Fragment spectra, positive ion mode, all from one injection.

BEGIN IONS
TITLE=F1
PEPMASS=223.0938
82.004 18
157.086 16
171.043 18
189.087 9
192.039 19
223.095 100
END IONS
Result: Tentative composition C10H16NaO4+. Confidence 0.60. Eluted at 122 s.
Fragment ions: m/z 157.086 C8H13O3+; m/z 223.095 C10H16NaO4+ (precursor)

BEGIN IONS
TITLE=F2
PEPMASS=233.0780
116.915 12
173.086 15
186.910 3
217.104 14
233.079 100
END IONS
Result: Ion formula C11H14NaO4+; adduct and structure open. Another ion of the same compound would help confirm this. Eluted at 89 s.

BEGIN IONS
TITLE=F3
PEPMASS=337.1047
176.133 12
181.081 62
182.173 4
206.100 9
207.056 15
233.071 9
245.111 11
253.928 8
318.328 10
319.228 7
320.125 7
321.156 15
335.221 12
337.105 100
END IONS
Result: Tentative composition C18H18NaO5+. Another ion of the same compound would help confirm this. Eluted at 97 s.

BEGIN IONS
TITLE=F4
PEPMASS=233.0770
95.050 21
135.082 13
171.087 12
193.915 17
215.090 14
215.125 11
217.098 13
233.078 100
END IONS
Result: Tentative composition C11H14NaO4+. Another ion of the same compound would help confirm this. Eluted at 101 s.

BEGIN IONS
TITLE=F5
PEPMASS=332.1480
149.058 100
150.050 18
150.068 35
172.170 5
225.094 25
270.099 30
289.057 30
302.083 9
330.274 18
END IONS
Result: Likely Diethylene glycol dibenzoate, O=C(OCCOCCOC(=O)c1ccccc1)c1ccccc1 (C18H18O5, [M+NH4]+). This scan alone may not settle the call. Confidence 0.79. Eluted at 86 s.
Chance of each structure for C18H18O5 [M+NH4]+: 79% Diethylene glycol dibenzoate, O=C(OCCOCCOC(=O)c1ccccc1)c1ccccc1; 21% none of these
Fragment ions: m/z 149.058 C9H9O2+; m/z 225.094 C15H13O2+

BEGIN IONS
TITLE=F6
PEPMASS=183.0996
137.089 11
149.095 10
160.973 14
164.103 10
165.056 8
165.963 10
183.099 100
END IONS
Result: Tentative composition C8H16NaO3+. This scan alone may not settle the call. Eluted at 92 s.

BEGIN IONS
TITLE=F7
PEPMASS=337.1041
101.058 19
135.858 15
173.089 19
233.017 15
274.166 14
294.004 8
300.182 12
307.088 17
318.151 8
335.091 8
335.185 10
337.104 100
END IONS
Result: Ion formula C18H18NaO5+; adduct and structure open. Another ion of the same compound would help confirm this. Eluted at 122 s.

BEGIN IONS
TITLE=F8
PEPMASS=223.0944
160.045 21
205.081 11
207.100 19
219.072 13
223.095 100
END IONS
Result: Ion formula C10H16NaO4+; adduct and structure open. This scan alone may not settle the call. Eluted at 117 s.

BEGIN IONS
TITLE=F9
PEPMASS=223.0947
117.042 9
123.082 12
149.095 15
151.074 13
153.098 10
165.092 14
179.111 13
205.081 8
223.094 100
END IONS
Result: Tentative composition C10H16NaO4+. Another ion of the same compound would help confirm this. Confidence 0.89. Eluted at 115 s.
Fragment ions: m/z 123.082 C8H11O+; m/z 165.092 C10H13O2+; m/z 223.094 C10H16NaO4+ (precursor)

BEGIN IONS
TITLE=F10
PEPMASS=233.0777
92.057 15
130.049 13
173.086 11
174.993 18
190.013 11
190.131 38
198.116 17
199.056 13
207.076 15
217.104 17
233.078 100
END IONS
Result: Tentative composition C11H14NaO4+. Another ion of the same compound would help confirm this. Some main peaks are unassigned, so the spectrum may be mixed. Eluted at 91 s.

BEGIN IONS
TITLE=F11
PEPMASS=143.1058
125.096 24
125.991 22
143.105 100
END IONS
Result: Ion C8H15O2+, likely [M+H]+ of C8H14O2; structure open. This scan alone may not settle the call. Confidence 0.71. Eluted at 104 s.
Chance of each structure for C8H14O2 [M+H]+: 11% 1-(2-methyloxolan-2-yl)prop-2-en-1-ol, C=CC(O)C1(C)CCCO1; 6% 1-(5-methyloxolan-2-yl)propan-2-one, CC(=O)CC1CCC(C)O1; 4% 1-[(3S,5R)-5-methyloxolan-3-yl]propan-2-one, CC(=O)CC1COC(C)C1; 79% none of these
Fragment ions: m/z 125.096 C8H13O+; m/z 143.105 C8H15O2+ (precursor)

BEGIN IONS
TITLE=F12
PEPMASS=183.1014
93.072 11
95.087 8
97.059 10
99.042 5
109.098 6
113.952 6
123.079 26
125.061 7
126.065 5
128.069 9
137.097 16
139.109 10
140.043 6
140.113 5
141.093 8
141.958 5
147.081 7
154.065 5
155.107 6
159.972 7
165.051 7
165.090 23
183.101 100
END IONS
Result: Ion formula C10H15O3+; adduct and structure open. This scan alone may not settle the call. Eluted at 121 s.

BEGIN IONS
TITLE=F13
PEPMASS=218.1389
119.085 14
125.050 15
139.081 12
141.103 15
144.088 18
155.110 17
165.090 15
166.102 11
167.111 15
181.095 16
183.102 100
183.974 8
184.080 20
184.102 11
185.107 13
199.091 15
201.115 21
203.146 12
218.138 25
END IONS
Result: Tentative composition C10H20NO4+. Some main peaks are unassigned, so the spectrum may be mixed. Eluted at 117 s.

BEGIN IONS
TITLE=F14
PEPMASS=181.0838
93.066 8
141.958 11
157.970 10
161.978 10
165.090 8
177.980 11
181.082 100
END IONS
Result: Tentative composition C8H14NaO3+. Another ion of the same compound would help confirm this. Eluted at 100 s.

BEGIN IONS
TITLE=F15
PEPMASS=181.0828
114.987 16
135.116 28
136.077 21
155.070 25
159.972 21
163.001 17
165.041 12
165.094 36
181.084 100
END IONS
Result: Ion formula C8H14NaO3+; adduct and structure open. Another ion of the same compound would help confirm this. Eluted at 101 s.

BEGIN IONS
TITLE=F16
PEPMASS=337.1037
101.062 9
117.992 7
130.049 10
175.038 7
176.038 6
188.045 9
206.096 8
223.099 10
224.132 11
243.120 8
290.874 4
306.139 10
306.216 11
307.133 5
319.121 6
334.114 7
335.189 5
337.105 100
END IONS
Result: Ion formula C18H18NaO5+; adduct and structure open. Another ion of the same compound would help confirm this. Eluted at 87 s.

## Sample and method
Sample origin: Homo sapiens
Instrument: maXis
Method: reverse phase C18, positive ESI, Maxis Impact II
Material: skin swab, armpit
Time: Week 12
Clinical group: healthy
Dataset: Lululemon clothes study
MassIVE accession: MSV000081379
